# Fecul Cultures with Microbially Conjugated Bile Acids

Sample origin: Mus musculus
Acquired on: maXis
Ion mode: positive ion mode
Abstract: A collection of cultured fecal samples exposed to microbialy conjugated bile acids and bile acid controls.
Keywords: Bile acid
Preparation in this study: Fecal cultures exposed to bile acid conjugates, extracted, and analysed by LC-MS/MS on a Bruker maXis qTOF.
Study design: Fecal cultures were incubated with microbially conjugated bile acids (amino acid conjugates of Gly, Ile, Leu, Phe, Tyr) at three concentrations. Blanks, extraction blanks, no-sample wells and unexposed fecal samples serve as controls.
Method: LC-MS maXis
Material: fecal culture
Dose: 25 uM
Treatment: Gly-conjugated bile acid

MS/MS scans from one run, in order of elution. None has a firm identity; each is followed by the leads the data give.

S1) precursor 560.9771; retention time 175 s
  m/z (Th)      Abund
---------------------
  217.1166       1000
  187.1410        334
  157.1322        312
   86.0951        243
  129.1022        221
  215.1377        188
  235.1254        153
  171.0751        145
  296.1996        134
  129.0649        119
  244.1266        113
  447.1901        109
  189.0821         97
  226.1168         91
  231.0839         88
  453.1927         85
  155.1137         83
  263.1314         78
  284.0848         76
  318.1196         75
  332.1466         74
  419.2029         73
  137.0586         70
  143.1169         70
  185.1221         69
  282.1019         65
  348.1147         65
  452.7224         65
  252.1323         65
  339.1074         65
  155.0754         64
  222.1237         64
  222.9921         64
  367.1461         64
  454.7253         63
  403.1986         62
Small ions: 143.1169 C7H15N2O+, 86.0951 C5H12N+. Possible markers: 86.0951 (leucine or isoleucine immonium).

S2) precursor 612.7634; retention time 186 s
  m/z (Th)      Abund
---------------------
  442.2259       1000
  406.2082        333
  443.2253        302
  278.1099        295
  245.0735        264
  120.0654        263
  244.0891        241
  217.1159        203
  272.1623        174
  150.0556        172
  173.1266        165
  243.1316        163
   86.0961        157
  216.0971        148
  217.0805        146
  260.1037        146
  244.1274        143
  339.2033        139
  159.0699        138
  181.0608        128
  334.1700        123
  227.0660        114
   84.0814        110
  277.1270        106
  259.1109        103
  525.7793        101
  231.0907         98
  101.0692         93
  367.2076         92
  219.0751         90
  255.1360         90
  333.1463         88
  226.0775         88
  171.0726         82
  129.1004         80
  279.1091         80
Small ions: 101.0692 C4H9N2O+, 86.0961 C5H12N+. Possible markers: 86.0961 (leucine or isoleucine immonium).

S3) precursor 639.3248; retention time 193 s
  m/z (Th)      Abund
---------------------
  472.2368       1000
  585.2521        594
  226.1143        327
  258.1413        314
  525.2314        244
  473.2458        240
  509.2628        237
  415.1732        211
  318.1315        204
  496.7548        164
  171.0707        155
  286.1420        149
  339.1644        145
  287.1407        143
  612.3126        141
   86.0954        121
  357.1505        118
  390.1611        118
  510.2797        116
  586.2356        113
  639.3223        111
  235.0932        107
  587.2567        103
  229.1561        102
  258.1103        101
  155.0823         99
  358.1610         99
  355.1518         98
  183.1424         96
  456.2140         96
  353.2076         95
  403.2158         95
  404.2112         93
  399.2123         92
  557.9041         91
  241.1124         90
Neutral losses: HCN to 612.3126, C5H7NO3 to 510.2797. Small ions: 86.0954 C5H12N+.

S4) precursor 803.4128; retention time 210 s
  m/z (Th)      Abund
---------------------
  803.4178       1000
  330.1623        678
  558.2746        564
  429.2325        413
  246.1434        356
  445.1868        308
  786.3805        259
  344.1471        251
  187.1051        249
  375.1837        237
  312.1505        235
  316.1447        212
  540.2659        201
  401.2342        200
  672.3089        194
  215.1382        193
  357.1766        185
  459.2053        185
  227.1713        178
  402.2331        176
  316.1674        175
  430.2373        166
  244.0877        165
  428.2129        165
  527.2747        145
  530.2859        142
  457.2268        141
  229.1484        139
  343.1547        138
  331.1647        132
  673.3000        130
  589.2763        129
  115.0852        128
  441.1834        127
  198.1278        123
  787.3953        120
Neutral losses: NH3 to 786.3805. Small ions: 115.0852 C5H11N2O+.

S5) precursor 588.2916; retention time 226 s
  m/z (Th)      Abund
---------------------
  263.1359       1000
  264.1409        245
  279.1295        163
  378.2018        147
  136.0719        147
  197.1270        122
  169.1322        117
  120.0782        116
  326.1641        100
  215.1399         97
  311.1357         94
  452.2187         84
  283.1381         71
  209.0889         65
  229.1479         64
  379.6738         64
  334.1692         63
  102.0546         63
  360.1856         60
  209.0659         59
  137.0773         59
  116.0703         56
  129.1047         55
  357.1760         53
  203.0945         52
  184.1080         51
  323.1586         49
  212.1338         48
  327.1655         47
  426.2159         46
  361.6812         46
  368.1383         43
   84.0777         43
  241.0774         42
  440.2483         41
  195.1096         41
Small ions: 169.1322 C9H17N2O+, 116.0703 C5H10NO2+, 102.0546 C4H8NO2+.

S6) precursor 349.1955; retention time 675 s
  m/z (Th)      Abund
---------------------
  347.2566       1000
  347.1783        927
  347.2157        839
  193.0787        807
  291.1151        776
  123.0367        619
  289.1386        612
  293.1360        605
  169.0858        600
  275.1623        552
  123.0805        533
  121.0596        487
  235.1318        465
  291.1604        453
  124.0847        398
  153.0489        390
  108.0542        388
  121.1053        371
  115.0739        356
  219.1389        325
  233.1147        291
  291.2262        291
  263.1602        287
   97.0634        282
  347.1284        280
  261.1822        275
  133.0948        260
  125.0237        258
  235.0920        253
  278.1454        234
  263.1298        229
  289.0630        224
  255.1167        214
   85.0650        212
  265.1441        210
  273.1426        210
Small ions: 133.0948 C5H13N2O2+, 85.0650 C5H9O+.
